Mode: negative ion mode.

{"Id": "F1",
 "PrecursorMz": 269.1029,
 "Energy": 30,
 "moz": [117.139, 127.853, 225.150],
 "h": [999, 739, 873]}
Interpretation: Ion formula probably C13H17O6-. This scan alone may not settle the call. The spectrum may be mixed. Elutes at 9.3 min.

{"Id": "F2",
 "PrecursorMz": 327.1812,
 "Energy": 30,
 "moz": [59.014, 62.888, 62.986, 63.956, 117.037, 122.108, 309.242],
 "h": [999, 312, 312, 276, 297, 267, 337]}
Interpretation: Ion formula C17H27O6-; adduct and structure open. This scan alone may not settle the call. The spectrum may be mixed. Elutes at 9.3 min.

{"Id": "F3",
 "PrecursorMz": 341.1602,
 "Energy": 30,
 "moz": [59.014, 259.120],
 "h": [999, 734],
 "ion": ["C2H3O2-", ""]}
Interpretation: Ion formula C17H25O7-; adduct and structure open. This scan alone may not settle the call. (p = 0.96) The spectrum may be mixed. Elutes at 9.4 min.

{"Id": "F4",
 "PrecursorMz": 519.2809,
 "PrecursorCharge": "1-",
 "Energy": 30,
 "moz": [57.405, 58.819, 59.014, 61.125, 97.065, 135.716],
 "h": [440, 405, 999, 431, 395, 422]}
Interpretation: Ion formula probably C25H43O11-. This ion alone may not settle the call. Some main peaks are unassigned, so the spectrum may be mixed. The spectrum may be mixed. Elutes at 9.4 min.

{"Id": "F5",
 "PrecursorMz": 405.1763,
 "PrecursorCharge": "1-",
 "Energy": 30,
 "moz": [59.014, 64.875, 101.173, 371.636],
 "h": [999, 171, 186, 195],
 "ion": ["C2H3O2-", "", "", ""]}
Interpretation: Ion formula probably C18H29O10-. This scan alone may not settle the call. (p = 0.89) The spectrum may be mixed. Elutes at 9.4 min.

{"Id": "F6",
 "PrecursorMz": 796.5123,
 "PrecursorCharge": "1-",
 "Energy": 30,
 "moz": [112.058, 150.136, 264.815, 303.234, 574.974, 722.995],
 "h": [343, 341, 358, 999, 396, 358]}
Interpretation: Ion formula probably C43H75NO10P-. Some main peaks are unassigned, so the spectrum may be mixed. Elutes at 9.4 min.

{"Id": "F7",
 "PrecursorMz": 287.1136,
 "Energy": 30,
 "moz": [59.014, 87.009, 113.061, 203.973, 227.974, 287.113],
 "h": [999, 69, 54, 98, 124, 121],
 "ion": ["C2H3O2-", "C3H3O3-", "C6H9O2-", "", "", "C13H19O7- (precursor)"]}
Interpretation: Ion formula probably C13H19O7-. (p = 0.56) The spectrum may be mixed. Elutes at 9.4 min.

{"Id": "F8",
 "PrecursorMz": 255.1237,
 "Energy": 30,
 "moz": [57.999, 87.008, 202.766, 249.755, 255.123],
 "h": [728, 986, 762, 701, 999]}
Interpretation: Ion formula probably C13H19O5-. This scan alone may not settle the call. The spectrum may be mixed. Elutes at 9.4 min.

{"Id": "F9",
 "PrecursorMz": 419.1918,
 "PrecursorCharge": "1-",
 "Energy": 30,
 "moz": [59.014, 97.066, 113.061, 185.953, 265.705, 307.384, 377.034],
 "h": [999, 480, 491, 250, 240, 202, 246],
 "ion": ["C2H3O2-", "C6H9O-", "C6H9O2-", "", "", "", ""]}
Interpretation: Ion formula C19H31O10-; adduct and structure open. This scan alone may not settle the call. (p = 0.94) The spectrum may be mixed. Elutes at 9.4 min.

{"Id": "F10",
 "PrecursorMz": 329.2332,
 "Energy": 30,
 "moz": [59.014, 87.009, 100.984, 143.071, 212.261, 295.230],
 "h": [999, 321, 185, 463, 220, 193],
 "ion": ["C2H3O2-", "C3H3O3-", "", "C7H11O3-", "", ""]}
Interpretation: Ion formula probably C18H33O5-. (p = 0.57) The spectrum may be mixed. Elutes at 9.4 min.

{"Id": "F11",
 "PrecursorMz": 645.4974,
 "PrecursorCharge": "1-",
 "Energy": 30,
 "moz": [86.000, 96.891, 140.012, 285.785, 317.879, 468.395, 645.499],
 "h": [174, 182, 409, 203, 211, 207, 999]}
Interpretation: Probably PE-Cer 33:1;O2, C35H71N2O6P, as [M-H]-. Elutes at 9.4 min.

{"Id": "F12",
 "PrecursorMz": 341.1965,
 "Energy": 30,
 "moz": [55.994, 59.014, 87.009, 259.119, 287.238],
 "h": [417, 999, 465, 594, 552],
 "ion": ["", "C2H3O2-", "C3H3O3-", "C12H19O6-", ""]}
Interpretation: Ion formula probably C18H29O6-. (p = 0.78) The spectrum may be mixed. Elutes at 9.4 min.

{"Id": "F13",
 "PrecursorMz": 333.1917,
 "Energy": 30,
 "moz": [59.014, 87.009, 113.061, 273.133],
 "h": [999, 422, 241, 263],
 "ion": ["C2H3O2-", "C3H3O3-", "C6H9O2-", ""]}
Interpretation: Ion formula C16H29O7-; adduct and structure open. This scan alone may not settle the call. (p = 0.92) The spectrum may be mixed. Elutes at 9.4 min.

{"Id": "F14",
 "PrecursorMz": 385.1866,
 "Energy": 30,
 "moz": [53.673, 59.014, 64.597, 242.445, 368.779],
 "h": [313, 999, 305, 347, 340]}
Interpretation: Ion formula C19H29O8-; adduct and structure open. This scan alone may not settle the call. The spectrum may be mixed. Elutes at 9.4 min.

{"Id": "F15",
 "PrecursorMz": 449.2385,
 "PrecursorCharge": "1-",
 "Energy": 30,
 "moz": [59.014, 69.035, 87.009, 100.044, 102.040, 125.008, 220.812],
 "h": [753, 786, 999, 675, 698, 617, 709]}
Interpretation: Ion formula probably C21H37O10-. This ion alone may not settle the call. The spectrum may be mixed. Elutes at 9.4 min.

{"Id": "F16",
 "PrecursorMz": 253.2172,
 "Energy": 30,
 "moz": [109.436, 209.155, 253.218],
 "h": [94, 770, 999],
 "ion": ["", "C13H21O2-", "C16H29O2- (precursor)"]}
Interpretation: Ion formula C16H29O2-; adduct and structure open. This scan alone may not settle the call. (p = 0.98) The spectrum may be mixed. Elutes at 9.4 min.

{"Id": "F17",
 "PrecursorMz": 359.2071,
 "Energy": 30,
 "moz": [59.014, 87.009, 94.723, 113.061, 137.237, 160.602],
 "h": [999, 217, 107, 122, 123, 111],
 "ion": ["C2H3O2-", "C3H3O3-", "", "C6H9O2-", "", ""]}
Interpretation: Ion formula C18H31O7-; adduct and structure open. (p = 0.98) The spectrum may be mixed. Elutes at 9.4 min.

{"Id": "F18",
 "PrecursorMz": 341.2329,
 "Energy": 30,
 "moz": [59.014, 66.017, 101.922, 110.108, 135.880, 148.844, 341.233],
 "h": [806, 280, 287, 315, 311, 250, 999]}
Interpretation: Ion formula probably C19H33O5-. The spectrum may be mixed. Elutes at 9.4 min.

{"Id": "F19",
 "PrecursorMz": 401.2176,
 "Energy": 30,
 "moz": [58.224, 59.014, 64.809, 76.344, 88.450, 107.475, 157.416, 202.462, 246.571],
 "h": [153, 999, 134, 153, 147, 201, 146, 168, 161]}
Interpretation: Ion formula C20H33O8-; adduct and structure open. This scan alone may not settle the call. Some main peaks are unassigned, so the spectrum may be mixed. The spectrum may be mixed. Elutes at 9.4 min.

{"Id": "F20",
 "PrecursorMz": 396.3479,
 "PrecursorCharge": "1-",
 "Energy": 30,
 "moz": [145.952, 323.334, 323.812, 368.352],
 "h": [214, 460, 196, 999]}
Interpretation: Ion formula C24H46NO3-; adduct and structure open. Elutes at 9.4 min.

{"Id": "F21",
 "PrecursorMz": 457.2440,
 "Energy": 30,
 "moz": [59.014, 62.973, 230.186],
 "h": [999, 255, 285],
 "ion": ["C2H3O2-", "", ""]}
Interpretation: Ion formula probably C23H37O9-. This scan alone may not settle the call. (p = 0.85) The spectrum may be mixed. Elutes at 9.4 min.

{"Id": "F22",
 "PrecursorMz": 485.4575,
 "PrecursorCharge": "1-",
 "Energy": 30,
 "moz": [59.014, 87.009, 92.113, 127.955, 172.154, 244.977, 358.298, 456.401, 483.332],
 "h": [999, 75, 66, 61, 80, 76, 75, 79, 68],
 "ion": ["C2H3O2-", "C3H3O3-", "", "", "", "", "", "", ""]}
Interpretation: Ion formula probably C30H61O4-. This scan alone may not settle the call. (p = 0.87). Elutes at 9.5 min.

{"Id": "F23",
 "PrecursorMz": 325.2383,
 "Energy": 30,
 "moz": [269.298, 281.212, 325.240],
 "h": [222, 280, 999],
 "ion": ["", "C17H29O3-", "C19H33O4- (precursor)"]}
Interpretation: Ion formula C19H33O4-; adduct and structure open. This scan alone may not settle the call. (p = 0.91) The spectrum may be mixed. Elutes at 9.5 min.

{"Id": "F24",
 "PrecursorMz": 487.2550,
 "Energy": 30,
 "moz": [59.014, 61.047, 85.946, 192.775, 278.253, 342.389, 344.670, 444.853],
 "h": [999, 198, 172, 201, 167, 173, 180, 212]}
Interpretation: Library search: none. Formula candidates: C24H39O10- 0.12. The spectrum may be mixed. Elutes at 9.5 min.

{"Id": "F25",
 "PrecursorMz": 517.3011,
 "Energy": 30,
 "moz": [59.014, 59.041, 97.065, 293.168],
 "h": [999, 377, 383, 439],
 "ion": ["C2H3O2-", "", "C6H9O-", ""]}
Interpretation: Ion formula probably C26H45O10-. This ion alone may not settle the call. (p = 0.60) The spectrum may be mixed. Elutes at 9.5 min.

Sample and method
Species: Caenorhabditis elegans
MS platform: Thermo Orbitrap ID-X Tribrid
Preparation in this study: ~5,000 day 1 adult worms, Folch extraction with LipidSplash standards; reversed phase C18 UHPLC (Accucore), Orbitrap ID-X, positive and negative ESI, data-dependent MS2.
Sample: genotype: osm-8(dr170) ptr-23(dr180) double mutant; method: negative mode lipidomics, C18; time: day 1 adult; medium: NGM plates with OP50, 51 mM NaCl; material: whole worms (day 1 adults)
Study: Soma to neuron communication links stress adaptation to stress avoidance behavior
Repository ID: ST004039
